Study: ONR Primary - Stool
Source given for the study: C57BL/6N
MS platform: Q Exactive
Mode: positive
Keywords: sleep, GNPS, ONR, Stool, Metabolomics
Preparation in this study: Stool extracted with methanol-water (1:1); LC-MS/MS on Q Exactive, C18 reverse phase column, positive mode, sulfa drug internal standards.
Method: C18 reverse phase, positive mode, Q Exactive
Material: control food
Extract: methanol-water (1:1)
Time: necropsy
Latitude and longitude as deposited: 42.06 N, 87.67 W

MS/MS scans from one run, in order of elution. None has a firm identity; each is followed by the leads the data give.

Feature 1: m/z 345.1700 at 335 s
69.0702:7 <C5H9+>|79.0543:6 <C6H7+>|81.0698:9 <C6H9+>|83.0855:7 <C6H11+>|93.0699:6 <C7H9+>|95.0855:6 <C7H11+>
105.0699:6 <C8H9+>|107.0855:6 <C8H11+>|109.1011:4 <C8H13+>|153.0912:18 <C9H13O2+>|193.1223:27 <C12H17O2+>|219.1022:8 <C13H15O3+>
327.1956:7|345.1674:100 <C20H25O5+ (precursor)>
Which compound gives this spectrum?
Tentative composition C20H25O5+. Another ion of the same compound would help confirm this. Confidence 0.67.

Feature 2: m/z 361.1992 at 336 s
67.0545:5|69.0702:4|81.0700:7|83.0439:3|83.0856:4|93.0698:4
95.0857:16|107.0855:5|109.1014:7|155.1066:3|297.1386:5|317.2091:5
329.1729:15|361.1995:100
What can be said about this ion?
Mass differences fit CH4O to 329.1729, CO2 to 317.2091. Low-mass fragments fit 155.1066 C9H15O2+, 109.1014 C8H13+, 107.0855 C8H11+, 95.0857 C7H11+, 93.0698 C7H9+, 83.0856 C6H11+, 81.0700 C6H9+, 69.0702 C5H9+, 67.0545 C5H7+.

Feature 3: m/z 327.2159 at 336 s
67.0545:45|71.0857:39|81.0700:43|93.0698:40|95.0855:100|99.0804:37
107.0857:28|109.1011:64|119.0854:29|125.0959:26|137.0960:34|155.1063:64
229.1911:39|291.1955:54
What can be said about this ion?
Mass differences fit 2 H2O to 291.1955. Low-mass fragments fit 155.1063 C9H15O2+, 137.0960 C9H13O+, 125.0959 C8H13O+, 119.0854 C9H11+, 109.1011 C8H13+, 107.0857 C8H11+, 99.0804 C6H11O+, 95.0855 C7H11+, 93.0698 C7H9+, 81.0700 C6H9+, 71.0857 C5H11+, 67.0545 C5H7+.

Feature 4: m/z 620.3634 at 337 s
67.0546:11 <C5H7+>|81.0700:26 <C6H9+>|83.0856:15 <C6H11+>|95.0851:11 <C7H11+>|97.1013:42 <C7H13+>|107.0856:23 <C8H11+>
125.0960:75 <C8H13O+>|153.0903:13 <C9H13O2+>|171.1017:12 <C9H15O3+>|189.1120:50 <C9H17O4+>|227.1273:100 <C12H19O4+>|245.1388:12 <C12H21O5+>
397.2221:36 <C21H33O7+>|415.2311:74 <C21H35O8+>
Which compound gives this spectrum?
Tentative composition C30H54NO12+.

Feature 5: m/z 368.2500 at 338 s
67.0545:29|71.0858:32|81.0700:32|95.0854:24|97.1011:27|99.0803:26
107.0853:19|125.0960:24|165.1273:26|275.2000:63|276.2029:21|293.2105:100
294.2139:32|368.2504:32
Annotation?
Low-mass fragments fit 165.1273 C11H17O+, 125.0960 C8H13O+, 107.0853 C8H11+, 99.0803 C6H11O+, 97.1011 C7H13+, 95.0854 C7H11+, 81.0700 C6H9+, 71.0858 C5H11+, 67.0545 C5H7+.

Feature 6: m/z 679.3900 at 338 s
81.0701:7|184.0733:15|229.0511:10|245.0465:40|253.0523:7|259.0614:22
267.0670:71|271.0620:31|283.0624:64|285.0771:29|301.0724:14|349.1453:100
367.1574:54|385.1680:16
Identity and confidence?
Low-mass fragments fit 81.0701 C6H9+.

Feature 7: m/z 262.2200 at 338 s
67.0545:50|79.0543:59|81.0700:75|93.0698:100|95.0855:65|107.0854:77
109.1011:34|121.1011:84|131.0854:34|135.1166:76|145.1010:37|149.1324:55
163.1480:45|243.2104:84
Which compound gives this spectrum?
No confident match or formula.

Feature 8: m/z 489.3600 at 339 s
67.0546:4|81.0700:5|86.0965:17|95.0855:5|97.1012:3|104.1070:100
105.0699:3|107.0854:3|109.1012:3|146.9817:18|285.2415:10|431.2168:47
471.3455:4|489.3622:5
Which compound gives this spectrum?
Low-mass fragments fit 104.1070 C5H14NO+, 86.0965 C5H12N+.
